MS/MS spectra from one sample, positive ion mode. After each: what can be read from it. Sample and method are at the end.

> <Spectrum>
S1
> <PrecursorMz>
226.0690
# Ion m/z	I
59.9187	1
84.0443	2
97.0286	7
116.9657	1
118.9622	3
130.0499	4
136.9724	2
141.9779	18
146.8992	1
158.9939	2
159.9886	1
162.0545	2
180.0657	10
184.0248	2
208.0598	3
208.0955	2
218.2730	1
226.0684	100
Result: Composition C8H13NNaO5+; not identified further. Another ion of the same compound would help confirm this. RT 4.5 min.

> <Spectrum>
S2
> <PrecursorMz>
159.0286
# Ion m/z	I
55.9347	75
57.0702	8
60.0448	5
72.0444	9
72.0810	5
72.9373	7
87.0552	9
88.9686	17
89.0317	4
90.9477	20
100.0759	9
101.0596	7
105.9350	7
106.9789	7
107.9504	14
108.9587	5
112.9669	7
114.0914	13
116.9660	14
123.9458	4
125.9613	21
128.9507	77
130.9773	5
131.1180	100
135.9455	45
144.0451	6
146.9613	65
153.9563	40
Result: Reads as inorganic or metal-containing ion. RT 4.5 min.

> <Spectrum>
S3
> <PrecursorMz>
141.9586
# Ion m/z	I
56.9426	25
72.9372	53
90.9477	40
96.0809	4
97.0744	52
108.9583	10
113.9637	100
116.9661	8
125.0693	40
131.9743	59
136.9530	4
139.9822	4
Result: Reads as inorganic or metal-containing ion. RT 4.5 min.

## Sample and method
Species: Homo sapiens
Preparation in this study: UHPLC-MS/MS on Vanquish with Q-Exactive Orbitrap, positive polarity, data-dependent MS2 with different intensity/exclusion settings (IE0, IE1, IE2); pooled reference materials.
Extract: wet
Treatment: vegan diet
Method: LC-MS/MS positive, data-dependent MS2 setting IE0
Material: stool
Project: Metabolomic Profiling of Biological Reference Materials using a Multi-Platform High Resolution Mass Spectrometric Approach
Tags: Metabolomics, Biofluid
